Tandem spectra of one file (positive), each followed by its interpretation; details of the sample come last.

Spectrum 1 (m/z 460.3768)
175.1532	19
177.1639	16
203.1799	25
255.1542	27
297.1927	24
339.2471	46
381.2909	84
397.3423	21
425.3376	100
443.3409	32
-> Formula: undetermined. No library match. Retention 465 s.

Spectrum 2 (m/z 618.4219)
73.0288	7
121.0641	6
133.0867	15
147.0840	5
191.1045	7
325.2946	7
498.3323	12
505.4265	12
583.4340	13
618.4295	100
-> Small ions: 133.0867 C6H13O3+, 73.0288 C3H5O2+. Formula: undetermined. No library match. Retention 466 s.

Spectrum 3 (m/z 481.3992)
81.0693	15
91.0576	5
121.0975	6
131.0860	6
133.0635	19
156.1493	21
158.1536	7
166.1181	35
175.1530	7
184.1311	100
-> Small ions: 156.1493 C8H18N3+, 131.0860 C10H11+, 81.0693 C6H9+. Formula: undetermined. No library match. Retention 466 s.

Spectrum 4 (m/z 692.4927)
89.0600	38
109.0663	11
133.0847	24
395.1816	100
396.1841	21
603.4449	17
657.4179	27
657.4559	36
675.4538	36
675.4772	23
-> Neutral losses: H2O + NH3 to 657.4559. Small ions: 89.0600 C4H9O2+. Formula: undetermined. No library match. Retention 466 s.

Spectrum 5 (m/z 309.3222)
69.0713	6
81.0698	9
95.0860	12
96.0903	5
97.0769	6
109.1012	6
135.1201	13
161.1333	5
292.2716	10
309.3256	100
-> Small ions: 109.1012 C8H13+, 97.0769 C5H9N2+, 95.0860 C7H11+, 81.0698 C6H9+. Formula: undetermined. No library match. Retention 467 s.

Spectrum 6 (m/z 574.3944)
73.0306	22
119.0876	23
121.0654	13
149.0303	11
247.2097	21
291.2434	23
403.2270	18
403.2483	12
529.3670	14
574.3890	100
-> Small ions: 121.0654 C8H9O+. Formula: undetermined. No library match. Retention 467 s.

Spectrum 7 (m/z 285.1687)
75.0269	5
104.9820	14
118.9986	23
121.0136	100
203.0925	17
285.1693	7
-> Tentative formulas, best first: C15H25O5+, score 0.55. Top candidate: [M+H]+ of C15H24O5. Assuming C15H25O5+: main product ions: 203.0925 C9H15O5+, 121.0136 C3H5O5+, 118.9986 C3H3O5+, 104.9820 C2HO5+. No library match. Retention 468 s.

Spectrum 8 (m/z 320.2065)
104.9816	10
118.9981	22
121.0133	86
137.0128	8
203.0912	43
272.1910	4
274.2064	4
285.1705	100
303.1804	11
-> Neutral losses: NH3 to 303.1804, H2O + NH3 to 285.1705. Formula: undetermined. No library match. Retention 468 s.

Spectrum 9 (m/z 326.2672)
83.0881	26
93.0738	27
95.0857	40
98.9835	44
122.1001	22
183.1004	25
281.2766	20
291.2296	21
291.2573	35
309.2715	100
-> Best ion formula, uncertain: C19H36NO3+. This scan alone may not settle the call. Retention 468 s.

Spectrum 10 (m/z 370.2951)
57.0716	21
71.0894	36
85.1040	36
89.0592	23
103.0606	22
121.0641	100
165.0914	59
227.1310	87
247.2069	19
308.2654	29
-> Best ion formula, uncertain: C21H40NO4+. This scan alone may not settle the call. Much of the strong signal is not assigned to this ion. Retention 469 s.

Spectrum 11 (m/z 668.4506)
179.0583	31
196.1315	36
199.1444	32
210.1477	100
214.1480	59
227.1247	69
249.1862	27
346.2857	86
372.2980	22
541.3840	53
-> Tentatively CCC(C)C1C(=O)OC(C(C)C)C(=O)N(C)C(CC(C)C)C(=O)OC(C(C)C)C(=O)N(C)C(C(C)C)C(=O)OC(C(C)C)C(=O)N1C or a related isomer (C35H61N3O9, [M+H]+). Likely class: Peptidomimetics. Retention 469 s.
Possible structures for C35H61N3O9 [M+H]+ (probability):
30% Enniatin A1, CCC(C)C1C(=O)OC(C(C)C)C(=O)N(C)C(C(C)CC)C(=O)OC(C(C)C)C(=O)N(C)C(C(C)C)C(=O)OC(C(C)C)C(=O)N1C
15% CCC(C)C1C(=O)OC(C(C)C)C(=O)N(C)C(CC(C)C)C(=O)OC(C(C)C)C(=O)N(C)C(C(C)C)C(=O)OC(C(C)C)C(=O)N1C
12% CCC(C)C1OC(=O)C(C(C)C)N(C)C(=O)C(C(C)C)OC(=O)C(CC(C)C)N(C)C(=O)C(C(C)C)OC(=O)C(C(C)C)N(C)C1=O
10% CCC(C)C1OC(=O)C(CC(C)C)N(C)C(=O)C(C(C)C)OC(=O)C(C(C)C)N(C)C(=O)C(C(C)C)OC(=O)C(C(C)C)N(C)C1=O
4% Enniatin E, CCC(C)C1C(=O)OC(C(C)C)C(=O)N(C)C(C(C)C)C(=O)OC(C(C)C)C(=O)N(C)C(CC(C)C)C(=O)OC(C(C)C)C(=O)N1C
29% something else
Peak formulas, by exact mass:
179.0583 C9H9NO3+•
199.1444 C10H19N2O2+
210.1477 C12H20NO2+
214.1480 C14H18N2+•
227.1247 C7H19N2O6+
249.1862 C16H25O2+
346.2857 C21H36N3O+
541.3840 C29H53N2O7+

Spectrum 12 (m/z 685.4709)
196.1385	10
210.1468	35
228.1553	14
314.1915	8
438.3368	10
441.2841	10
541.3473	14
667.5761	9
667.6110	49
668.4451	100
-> Tentatively CCC(C)C1C(=O)OC(C(C)C)C(=O)N(C)C(CC(C)C)C(=O)OC(C(C)C)C(=O)N(C)C(C(C)C)C(=O)OC(C(C)C)C(=O)N1C or a related isomer (C35H61N3O9, [M+NH4]+). Likely class: Peptidomimetics. Retention 469 s.
Possible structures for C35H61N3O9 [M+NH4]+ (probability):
7% Enniatin A1, CCC(C)C1C(=O)OC(C(C)C)C(=O)N(C)C(C(C)CC)C(=O)OC(C(C)C)C(=O)N(C)C(C(C)C)C(=O)OC(C(C)C)C(=O)N1C
7% CCC(C)C1C(=O)OC(C(C)C)C(=O)N(C)C(CC(C)C)C(=O)OC(C(C)C)C(=O)N(C)C(C(C)C)C(=O)OC(C(C)C)C(=O)N1C
5% CCC(C)C1OC(=O)C(C(C)C)N(C)C(=O)C(C(C)C)OC(=O)C(CC(C)C)N(C)C(=O)C(C(C)C)OC(=O)C(C(C)C)N(C)C1=O
5% CCC(C)C1OC(=O)C(C(C)C)N(C)C(=O)C(C(C)C)OC(=O)C(C(C)C)N(C)C(=O)C(C(C)C)OC(=O)C(CC(C)C)N(C)C1=O
76% something else
Peak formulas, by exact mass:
210.1468 C10H18N4O+•
438.3368 C26H46O5+•
541.3473 C28H49N2O8+
668.4451 C35H62N3O9+

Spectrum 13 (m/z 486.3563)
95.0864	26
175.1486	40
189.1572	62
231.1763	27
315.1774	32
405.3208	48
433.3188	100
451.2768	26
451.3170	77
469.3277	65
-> Small ions: 95.0864 C7H11+. Formula: undetermined. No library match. Retention 470 s.

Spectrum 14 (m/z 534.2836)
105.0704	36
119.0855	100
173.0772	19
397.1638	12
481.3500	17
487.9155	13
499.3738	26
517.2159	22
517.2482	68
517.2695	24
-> Small ions: 119.0855 C9H11+, 105.0704 C8H9+. Formula: undetermined. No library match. Retention 471 s.

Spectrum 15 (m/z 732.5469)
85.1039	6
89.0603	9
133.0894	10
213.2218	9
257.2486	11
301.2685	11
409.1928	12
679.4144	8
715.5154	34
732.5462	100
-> Best ion formula, uncertain: C36H78NO13+. Retention 471 s.

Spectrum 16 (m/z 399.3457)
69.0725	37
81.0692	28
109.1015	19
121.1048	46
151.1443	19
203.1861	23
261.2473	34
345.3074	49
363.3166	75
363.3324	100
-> Small ions: 109.1015 C8H13+. Formula: undetermined. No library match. Retention 472 s.

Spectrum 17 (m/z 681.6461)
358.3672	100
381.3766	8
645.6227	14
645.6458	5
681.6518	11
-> Best ion formula, uncertain: C42H85N2O4+. This scan alone may not settle the call. Retention 472 s.
Possible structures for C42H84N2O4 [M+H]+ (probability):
15% CCCCCCC(O)CCCCCCCCCCC(=O)NCCCCCCNC(=O)CCCCCCCCCCC(O)CCCCCC
3% CCCCCCCCCCCCCCCCC(O)C(=O)NCCCCCCNC(=O)C(O)CCCCCCCCCCCCCCCC
82% something else
Peak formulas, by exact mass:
358.3672 C22H48NO2+
681.6518 C42H85N2O4+ (precursor)

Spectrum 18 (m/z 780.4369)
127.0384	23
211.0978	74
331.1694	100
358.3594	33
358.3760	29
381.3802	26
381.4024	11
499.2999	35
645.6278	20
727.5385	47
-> Best ion formula, uncertain: C37H66NO16+. Likely class: Saccharolipids. Retention 472 s.
Peak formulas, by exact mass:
127.0384 C6H7O3+
211.0978 C11H15O4+
331.1694 C23H23O2+
358.3594 C26H46+•

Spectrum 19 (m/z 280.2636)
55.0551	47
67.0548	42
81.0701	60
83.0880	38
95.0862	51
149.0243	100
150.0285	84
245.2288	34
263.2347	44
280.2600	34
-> Ion formula C18H34NO+; adduct and structure open. This scan alone may not settle the call. Retention 473 s.

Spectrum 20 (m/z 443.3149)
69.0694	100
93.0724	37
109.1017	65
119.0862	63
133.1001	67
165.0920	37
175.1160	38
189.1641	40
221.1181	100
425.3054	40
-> Best ion formula, uncertain: C28H43O4+. Retention 473 s.
Peak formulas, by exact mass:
69.0694 C5H9+
109.1017 C8H13+
119.0862 C9H11+
165.0920 C10H13O2+
189.1641 C14H21+
221.1181 C13H17O3+
425.3054 C28H41O3+

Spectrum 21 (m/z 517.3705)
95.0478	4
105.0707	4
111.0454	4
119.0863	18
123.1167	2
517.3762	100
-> Small ions: 123.1167 C9H15+, 119.0863 C9H11+, 105.0707 C8H9+. Formula: undetermined. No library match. Retention 473 s.

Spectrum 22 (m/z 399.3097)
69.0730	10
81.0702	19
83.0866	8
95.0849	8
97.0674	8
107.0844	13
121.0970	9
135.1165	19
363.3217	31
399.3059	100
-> Small ions: 135.1165 C10H15+, 121.0970 C4H13N2O2+, 95.0849 C7H11+, 83.0866 C6H11+, 81.0702 C6H9+. Formula: undetermined. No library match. Retention 473 s.

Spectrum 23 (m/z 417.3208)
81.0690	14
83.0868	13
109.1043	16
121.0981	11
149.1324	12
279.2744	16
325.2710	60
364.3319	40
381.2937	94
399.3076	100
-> Best ion formula, uncertain: C23H45O6+. Another ion of the same compound would help confirm this. Retention 473 s.

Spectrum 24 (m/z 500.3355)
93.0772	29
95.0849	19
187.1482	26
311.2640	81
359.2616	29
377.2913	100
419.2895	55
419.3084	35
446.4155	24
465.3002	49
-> Neutral losses: H2O + NH3 to 465.3002. Small ions: 95.0849 C7H11+. Formula: undetermined. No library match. Retention 473 s.

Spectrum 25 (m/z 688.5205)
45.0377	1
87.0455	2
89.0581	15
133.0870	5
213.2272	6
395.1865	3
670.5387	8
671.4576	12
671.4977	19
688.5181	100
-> Likely formula C34H70O12 ([M+NH4]+, ion C34H74NO12+). Retention 473 s.

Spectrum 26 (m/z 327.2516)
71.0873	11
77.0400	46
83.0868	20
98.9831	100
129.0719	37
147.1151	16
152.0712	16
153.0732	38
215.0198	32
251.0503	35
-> Best ion formula, uncertain: C19H35O4+. This scan alone may not settle the call. Much of the strong signal is not assigned to this ion. Retention 474 s.

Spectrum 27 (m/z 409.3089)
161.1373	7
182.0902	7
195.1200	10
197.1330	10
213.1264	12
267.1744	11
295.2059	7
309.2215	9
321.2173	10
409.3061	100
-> Best ion formula, uncertain: C23H41N2O4+. This scan alone may not settle the call. Retention 474 s.

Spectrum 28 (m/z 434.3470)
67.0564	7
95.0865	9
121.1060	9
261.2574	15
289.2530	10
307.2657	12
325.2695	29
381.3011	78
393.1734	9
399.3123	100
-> Likely formula C23H44O6 ([M+NH4]+, ion C23H48NO6+). This scan alone may not settle the call. Retention 474 s.
Peak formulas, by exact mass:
95.0865 C7H11+
289.2530 C20H33O+
381.3011 C23H41O4+
399.3123 C23H43O5+

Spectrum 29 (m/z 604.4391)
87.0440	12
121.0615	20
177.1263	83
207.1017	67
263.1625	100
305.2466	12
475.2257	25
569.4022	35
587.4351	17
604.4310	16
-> Best ion formula, uncertain: C32H62NO9+. This spectrum alone may not be enough to confirm it. Retention 475 s.

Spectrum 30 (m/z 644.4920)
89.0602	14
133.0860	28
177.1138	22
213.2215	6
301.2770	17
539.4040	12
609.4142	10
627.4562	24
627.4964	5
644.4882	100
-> Small ions: 89.0602 C4H9O2+. Formula: undetermined. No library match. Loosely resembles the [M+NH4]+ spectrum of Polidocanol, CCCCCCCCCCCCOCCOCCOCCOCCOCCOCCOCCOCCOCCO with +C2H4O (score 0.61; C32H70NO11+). Retention 475 s.

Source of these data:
Source given for the study: unidentified soil organisms
Mass spectrometer: TripleTOF 5600
Sample: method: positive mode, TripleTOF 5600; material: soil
Project: Nitrogen deposition soil samples
Repository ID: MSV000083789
